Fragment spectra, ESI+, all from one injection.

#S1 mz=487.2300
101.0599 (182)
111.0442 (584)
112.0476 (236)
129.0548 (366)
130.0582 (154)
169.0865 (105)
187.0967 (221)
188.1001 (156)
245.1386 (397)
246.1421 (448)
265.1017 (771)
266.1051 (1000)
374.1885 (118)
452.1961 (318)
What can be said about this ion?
Low-mass fragments fit 169.0865 C9H13O3+, 129.0548 C6H9O3+, 111.0442 C6H7O2+, 101.0599 C5H9O2+. No formula scored well. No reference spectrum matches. RT = 9.5 min

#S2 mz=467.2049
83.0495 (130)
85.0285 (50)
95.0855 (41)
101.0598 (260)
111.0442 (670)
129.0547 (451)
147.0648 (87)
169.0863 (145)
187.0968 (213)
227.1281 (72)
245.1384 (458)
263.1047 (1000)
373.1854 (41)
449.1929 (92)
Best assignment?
Best ion formula, uncertain: C22H36KO8+. Another ion of the same compound would help confirm this. Estimated probability 0.57. RT = 9.5 min

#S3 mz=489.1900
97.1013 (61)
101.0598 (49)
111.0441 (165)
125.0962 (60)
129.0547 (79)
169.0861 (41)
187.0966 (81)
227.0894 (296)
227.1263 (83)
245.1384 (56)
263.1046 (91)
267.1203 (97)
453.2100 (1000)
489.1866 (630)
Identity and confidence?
Low-mass fragments fit 129.0547 C6H9O3+, 125.0962 C8H13O+, 111.0441 C6H7O2+, 97.1013 C7H13+. No formula scored well. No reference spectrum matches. RT = 9.5 min

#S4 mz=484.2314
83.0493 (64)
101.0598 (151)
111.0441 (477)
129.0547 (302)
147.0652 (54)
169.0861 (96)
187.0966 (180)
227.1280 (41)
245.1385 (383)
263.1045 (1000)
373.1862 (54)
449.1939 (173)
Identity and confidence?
Precursor loses H2O + NH3 to 449.1939. Low-mass fragments fit 129.0547 C6H9O3+, 111.0441 C6H7O2+, 101.0598 C5H9O2+, 83.0493 C5H7O+. Formula candidates: C20H39NO10P+, score 0.40; C25H35NNaO7+, score 0.11. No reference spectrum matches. RT = 9.5 min

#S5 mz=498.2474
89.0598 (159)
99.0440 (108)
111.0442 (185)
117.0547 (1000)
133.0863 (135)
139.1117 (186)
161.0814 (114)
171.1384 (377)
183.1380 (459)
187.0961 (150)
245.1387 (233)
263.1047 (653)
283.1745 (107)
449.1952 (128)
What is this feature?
Low-mass fragments fit 171.1384 C10H19O2+, 139.1117 C9H15O+, 117.0547 C5H9O3+, 111.0442 C6H7O2+, 89.0598 C4H9O2+. Often a marker: 89.0598 (polyethylene glycol unit); isomers are possible. Formula candidates: C21H41NO10P+, score 0.42. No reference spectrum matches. RT = 9.5 min

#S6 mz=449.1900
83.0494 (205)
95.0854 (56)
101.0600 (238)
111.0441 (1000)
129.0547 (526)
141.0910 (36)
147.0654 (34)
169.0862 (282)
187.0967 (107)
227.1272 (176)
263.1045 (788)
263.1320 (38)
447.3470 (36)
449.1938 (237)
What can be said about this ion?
Low-mass fragments fit 129.0547 C6H9O3+, 111.0441 C6H7O2+, 101.0600 C5H9O2+, 95.0854 C7H11+, 83.0494 C5H7O+. No formula scored well. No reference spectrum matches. RT = 9.6 min

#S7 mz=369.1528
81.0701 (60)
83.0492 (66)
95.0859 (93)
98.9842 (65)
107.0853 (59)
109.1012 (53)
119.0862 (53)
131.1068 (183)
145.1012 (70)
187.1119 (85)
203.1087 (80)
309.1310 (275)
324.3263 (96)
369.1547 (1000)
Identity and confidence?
Precursor loses C2H4O2 to 309.1310. Best ion formula, uncertain: C16H26NaO8+. Estimated probability 0.80. RT = 9.6 min

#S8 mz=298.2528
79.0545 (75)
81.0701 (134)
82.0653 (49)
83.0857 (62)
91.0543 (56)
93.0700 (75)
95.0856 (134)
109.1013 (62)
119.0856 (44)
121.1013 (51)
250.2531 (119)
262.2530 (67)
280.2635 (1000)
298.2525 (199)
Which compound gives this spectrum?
Low-mass fragments fit 95.0856 C7H11+, 93.0700 C7H9+, 83.0857 C6H11+, 81.0701 C6H9+, 79.0545 C6H7+. No formula scored well. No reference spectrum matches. RT = 9.6 min

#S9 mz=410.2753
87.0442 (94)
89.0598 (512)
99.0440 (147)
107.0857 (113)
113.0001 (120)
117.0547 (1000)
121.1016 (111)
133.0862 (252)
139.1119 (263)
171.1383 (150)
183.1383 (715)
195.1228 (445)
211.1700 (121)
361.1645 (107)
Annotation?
C19H40NO8+; most likely C19H36O8 as [M+NH4]+. No structure assigned. Estimated probability 0.83. RT = 9.6 min

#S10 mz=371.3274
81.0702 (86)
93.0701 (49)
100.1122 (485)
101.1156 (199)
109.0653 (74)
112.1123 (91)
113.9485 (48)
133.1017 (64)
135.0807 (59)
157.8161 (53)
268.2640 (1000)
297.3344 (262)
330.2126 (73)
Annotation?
Best ion formula, uncertain: C21H43N2O3+. Estimated probability 0.64. RT = 9.6 min

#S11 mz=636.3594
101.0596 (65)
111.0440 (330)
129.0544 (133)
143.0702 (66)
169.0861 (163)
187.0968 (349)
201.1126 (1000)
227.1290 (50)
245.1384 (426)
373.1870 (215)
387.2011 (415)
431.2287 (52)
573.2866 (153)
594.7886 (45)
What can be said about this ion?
C30H54NO13+; most likely C30H50O13 as [M+NH4]+. No structure assigned. A better scan would help confirm this. Estimated probability 0.88. RT = 9.6 min

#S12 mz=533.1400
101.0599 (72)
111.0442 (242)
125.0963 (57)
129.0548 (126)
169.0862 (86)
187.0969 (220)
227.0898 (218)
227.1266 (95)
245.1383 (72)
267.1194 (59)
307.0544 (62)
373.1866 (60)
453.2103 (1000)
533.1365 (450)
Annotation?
Low-mass fragments fit 129.0548 C6H9O3+, 125.0963 C8H13O+, 111.0442 C6H7O2+, 101.0599 C5H9O2+. No formula scored well. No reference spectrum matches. RT = 9.7 min

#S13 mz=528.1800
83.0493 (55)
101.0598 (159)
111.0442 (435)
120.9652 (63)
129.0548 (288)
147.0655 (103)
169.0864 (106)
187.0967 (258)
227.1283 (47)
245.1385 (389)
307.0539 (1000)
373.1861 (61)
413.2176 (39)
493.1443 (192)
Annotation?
C21H39BrNO9+; most likely C21H35BrO9 as [M+NH4]+. No structure assigned. Estimated probability 0.85. RT = 9.7 min

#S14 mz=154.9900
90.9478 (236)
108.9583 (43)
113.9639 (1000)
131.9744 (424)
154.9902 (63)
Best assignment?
Reads as iron adduct ion (FeC4H7N2O+). Estimated probability 0.92. RT = 9.7 min

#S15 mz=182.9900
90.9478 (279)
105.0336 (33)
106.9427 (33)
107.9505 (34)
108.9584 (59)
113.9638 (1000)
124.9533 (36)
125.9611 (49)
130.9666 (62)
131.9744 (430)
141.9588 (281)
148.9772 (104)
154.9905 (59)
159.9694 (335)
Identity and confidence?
Likely inorganic or metal-containing ion. Estimated probability 0.80. RT = 9.7 min

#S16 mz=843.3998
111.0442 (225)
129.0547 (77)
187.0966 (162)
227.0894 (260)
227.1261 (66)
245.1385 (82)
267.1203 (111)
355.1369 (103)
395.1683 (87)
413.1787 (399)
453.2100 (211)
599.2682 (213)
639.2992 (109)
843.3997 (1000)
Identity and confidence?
Best ion formula, uncertain: C39H64NaO18+. Estimated probability 0.64. RT = 9.8 min

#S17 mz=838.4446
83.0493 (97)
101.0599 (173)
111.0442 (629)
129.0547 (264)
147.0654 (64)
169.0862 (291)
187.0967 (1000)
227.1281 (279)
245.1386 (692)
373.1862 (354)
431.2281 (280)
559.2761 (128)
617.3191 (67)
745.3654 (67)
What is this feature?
C39H68NO18+; most likely C39H64O18 as [M+NH4]+. No structure assigned. Estimated probability 0.82. RT = 9.8 min

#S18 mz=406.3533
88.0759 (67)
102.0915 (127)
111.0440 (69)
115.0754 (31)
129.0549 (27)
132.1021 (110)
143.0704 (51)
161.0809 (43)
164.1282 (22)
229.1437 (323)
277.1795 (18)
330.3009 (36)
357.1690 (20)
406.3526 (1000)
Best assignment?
C22H48NO5+; most likely C22H48NO5 as [M]+. No structure assigned. Estimated probability 0.85. RT = 9.8 min

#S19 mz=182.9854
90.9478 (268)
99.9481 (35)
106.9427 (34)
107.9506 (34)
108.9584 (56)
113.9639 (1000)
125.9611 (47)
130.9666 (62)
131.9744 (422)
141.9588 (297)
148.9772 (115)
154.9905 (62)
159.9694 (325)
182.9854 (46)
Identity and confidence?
Reads as iron adduct ion (FeC5H7N2O2+). Estimated probability 0.91. RT = 9.8 min

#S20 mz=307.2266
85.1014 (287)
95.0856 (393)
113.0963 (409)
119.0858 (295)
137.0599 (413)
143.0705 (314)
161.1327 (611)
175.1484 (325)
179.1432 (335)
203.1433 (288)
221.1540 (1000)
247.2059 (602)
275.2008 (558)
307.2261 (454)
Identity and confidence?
Precursor loses CH4O to 275.2008, C2H4O2 to 247.2059. Best ion formula, uncertain: C19H31O3+. Estimated probability 0.80. RT = 9.9 min

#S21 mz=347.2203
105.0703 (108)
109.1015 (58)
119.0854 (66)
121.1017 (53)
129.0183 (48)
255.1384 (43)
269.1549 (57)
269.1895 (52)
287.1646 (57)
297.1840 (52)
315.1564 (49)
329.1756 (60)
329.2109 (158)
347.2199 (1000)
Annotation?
Precursor loses H2O to 329.2109. Best ion formula, uncertain: C19H32NaO4+. Estimated probability 0.58. RT = 9.9 min

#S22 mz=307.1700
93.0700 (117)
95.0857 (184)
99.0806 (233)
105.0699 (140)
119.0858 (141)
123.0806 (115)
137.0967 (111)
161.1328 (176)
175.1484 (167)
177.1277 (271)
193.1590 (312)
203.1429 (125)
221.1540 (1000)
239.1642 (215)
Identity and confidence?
Low-mass fragments fit 161.1328 C12H17+, 119.0858 C9H11+, 105.0699 C8H9+, 99.0806 C6H11O+, 95.0857 C7H11+. Formula candidates: C21H23O2+, score 0.84. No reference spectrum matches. RT = 9.9 min

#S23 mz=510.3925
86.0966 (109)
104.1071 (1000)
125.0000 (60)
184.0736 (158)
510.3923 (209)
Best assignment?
Likely the lipid LPC O-18:0 (C26H56NO6P, [M+H]+). Estimated probability 0.77. RT = 9.9 min

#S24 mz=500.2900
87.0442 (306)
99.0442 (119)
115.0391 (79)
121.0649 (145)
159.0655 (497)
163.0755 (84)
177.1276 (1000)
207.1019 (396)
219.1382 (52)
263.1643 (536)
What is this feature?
Low-mass fragments fit 159.0655 C7H11O4+, 121.0649 C8H9O+, 115.0391 C5H7O3+, 99.0442 C5H7O2+, 87.0442 C4H7O2+. Formula candidates: C22H46NO9S+, score 0.17. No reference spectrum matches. RT = 9.9 min

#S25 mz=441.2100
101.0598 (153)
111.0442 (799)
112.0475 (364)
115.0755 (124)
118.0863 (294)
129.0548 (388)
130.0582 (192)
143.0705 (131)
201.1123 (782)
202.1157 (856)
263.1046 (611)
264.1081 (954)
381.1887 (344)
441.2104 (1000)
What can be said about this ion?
Precursor loses C2H4O2 to 381.1887. Composition C20H34NaO9+; not identified further. Another ion of the same compound would help confirm this. RT = 10.0 min

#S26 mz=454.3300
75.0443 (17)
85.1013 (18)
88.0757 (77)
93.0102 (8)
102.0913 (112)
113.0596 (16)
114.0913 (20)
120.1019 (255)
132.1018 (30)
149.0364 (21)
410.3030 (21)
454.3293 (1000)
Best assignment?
Best ion formula, uncertain: C22H49NO6P+. A better scan would help confirm this. Estimated probability 0.63. RT = 10.0 min

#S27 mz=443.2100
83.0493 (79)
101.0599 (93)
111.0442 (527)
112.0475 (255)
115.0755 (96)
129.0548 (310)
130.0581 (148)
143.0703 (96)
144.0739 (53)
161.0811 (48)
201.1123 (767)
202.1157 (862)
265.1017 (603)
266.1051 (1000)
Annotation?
Low-mass fragments fit 143.0703 C7H11O3+, 129.0548 C6H9O3+, 115.0755 C6H11O2+, 111.0442 C6H7O2+, 101.0599 C5H9O2+. No formula scored well. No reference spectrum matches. RT = 10.0 min

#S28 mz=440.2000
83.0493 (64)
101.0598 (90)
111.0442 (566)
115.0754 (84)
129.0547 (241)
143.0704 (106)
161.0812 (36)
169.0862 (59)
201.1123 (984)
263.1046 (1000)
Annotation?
Low-mass fragments fit 143.0704 C7H11O3+, 129.0547 C6H9O3+, 115.0754 C6H11O2+, 111.0442 C6H7O2+, 101.0598 C5H9O2+. No formula scored well. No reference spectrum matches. RT = 10.0 min

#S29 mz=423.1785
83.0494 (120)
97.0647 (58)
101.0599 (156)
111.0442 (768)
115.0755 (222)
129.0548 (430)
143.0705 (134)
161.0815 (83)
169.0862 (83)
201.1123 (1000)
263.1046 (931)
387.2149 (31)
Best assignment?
C19H32ClO8+; most likely C19H31ClO8 as [M+H]+. No structure assigned. Another ion of the same compound would help confirm this. Estimated probability 0.84. RT = 10.0 min

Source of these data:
Source given for the study: environmental samples
Acquired on: Q Exactive
Study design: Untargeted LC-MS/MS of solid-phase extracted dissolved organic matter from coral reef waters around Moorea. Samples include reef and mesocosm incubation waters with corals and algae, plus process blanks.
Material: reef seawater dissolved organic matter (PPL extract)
Setting: coral reef, Moorea
Extract: solid-phase extraction (PPL)
Study: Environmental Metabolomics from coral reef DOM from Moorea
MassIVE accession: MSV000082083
